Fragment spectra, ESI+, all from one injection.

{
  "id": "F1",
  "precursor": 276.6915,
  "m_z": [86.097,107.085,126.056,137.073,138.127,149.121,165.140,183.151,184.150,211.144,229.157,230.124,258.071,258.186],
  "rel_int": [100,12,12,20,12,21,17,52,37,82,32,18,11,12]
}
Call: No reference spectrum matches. No formula scored well. Retention time: 166 s.

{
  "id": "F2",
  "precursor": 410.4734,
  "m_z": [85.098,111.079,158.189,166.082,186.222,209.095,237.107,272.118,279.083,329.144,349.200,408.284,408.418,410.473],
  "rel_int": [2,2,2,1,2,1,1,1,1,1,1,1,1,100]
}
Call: Best ion formula, uncertain: C28H60N+. Retention time: 425 s.

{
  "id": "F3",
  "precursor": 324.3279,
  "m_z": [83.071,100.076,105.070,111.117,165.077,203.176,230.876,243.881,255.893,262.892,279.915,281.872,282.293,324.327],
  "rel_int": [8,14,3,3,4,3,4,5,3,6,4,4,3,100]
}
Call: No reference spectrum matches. No formula scored well. Small ions: 111.117 C8H15+, 105.070 C8H9+, 100.076 C5H10NO+. Retention time: 433 s.

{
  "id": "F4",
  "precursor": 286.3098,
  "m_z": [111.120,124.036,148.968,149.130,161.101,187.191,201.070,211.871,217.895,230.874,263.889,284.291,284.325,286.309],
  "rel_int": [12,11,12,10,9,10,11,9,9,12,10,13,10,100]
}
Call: Best ion formula, uncertain: C18H40NO+. Retention time: 447 s.

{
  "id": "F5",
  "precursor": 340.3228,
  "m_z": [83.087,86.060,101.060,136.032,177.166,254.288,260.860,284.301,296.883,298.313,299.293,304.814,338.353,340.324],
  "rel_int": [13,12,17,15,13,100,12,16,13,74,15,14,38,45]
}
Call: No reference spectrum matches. No formula scored well. Small ions: 101.060 C5H9O2+, 86.060 C4H8NO+. Retention time: 456 s.

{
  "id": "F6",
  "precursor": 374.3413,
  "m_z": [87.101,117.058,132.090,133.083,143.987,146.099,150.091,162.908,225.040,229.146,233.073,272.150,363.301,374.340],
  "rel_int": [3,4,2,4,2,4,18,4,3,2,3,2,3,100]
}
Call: Best ion formula, uncertain: C25H44NO+. Retention time: 474 s.

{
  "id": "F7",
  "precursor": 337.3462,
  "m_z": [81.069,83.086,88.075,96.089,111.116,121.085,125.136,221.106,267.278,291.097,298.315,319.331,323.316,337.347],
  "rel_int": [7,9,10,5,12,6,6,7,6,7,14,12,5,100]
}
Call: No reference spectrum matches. No formula scored well. Small ions: 121.085 C5H13O3+, 111.116 C8H15+, 88.075 C4H10NO+, 83.086 C6H11+. Retention time: 480 s.

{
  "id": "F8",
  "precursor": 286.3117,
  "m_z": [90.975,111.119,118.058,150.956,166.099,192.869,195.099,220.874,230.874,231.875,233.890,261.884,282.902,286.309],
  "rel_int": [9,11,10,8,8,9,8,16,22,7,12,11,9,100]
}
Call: Best ion formula, uncertain: C18H40NO+. A better scan would help confirm this. Retention time: 487 s.

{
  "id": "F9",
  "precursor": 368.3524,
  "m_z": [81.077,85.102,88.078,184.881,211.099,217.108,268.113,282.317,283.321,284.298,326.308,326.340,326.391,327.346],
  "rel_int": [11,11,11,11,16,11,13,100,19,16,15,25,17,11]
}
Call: The ion is C23H46NO2+. Retention time: 502 s.

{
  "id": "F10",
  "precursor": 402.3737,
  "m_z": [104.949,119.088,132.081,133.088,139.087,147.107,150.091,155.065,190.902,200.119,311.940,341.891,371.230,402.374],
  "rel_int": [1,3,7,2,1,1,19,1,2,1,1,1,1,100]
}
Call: [M+H]+ of C27H47NO; a weak lead is N-octadecyl-3-phenylpropanamide, CCCCCCCCCCCCCCCCCCNC(=O)CCc1ccccc1 or something close to it. A better scan would help confirm this. Estimated probability 0.54. Retention time: 512 s.
Ranked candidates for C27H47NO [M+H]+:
- N-octadecyl-3-phenylpropanamide, CCCCCCCCCCCCCCCCCCNC(=O)CCc1ccccc1: 0.54
- none of these: 0.46

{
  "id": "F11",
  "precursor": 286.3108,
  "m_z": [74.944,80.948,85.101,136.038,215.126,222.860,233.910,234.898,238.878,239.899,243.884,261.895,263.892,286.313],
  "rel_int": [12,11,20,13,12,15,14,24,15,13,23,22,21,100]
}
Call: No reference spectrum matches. No formula scored well. Small ions: 85.101 C6H13+. Retention time: 537 s.

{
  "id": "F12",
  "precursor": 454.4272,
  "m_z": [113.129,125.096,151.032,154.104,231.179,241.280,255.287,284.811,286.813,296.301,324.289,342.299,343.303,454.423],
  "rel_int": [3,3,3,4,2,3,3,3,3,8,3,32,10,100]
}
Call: Best ion formula, uncertain: C28H56NO3+. Estimated probability 0.59. Retention time: 555 s.

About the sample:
Study organism: Homo sapiens
MS platform: maXis
This injection: extract: SPE, 100% methanol elution; strain: Lactobacillus rhamnosus LMS2-1; material: culture supernatant; setting: aerobic; method: C18 reverse phase, positive ESI, maXis Impact HD; medium: reinforced clostridial medium
Data set: HMP cultures full set
